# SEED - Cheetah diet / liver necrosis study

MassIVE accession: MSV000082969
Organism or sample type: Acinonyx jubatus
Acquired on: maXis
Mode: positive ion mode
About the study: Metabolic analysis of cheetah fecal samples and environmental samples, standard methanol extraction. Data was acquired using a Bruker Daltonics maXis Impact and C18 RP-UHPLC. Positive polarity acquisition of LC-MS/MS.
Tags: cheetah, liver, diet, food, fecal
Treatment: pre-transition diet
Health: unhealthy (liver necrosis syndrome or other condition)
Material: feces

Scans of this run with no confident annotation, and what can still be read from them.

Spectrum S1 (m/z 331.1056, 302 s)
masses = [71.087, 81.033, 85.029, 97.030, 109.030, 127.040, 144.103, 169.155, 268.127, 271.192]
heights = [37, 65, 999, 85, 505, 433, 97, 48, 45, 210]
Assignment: Ion formula probably C14H19O9+.
Fragment ions: 127.040 = C6H7O3+ | 109.030 = C6H5O2+ | 97.030 = C5H5O2+ | 85.029 = C4H5O2+ | 81.033 = C5H5O+

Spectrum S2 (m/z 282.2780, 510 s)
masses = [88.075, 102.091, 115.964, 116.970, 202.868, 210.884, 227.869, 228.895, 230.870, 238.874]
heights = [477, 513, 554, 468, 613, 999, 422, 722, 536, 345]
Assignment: Ion formula probably C18H36NO+. A better scan would help confirm this. Some main peaks are unassigned, so the spectrum may be mixed.

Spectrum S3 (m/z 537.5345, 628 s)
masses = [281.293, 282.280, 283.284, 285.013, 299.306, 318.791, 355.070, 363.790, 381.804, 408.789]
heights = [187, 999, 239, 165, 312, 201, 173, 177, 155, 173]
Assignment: Likely N-[2-(hexadecanoylamino)ethyl]hexadecanamide, CCCCCCCCCCCCCCCC(=O)NCCNC(=O)CCCCCCCCCCCCCCC or a close isomer (C34H68N2O2, [M+H]+). Some main peaks are unassigned, so the spectrum may be mixed.
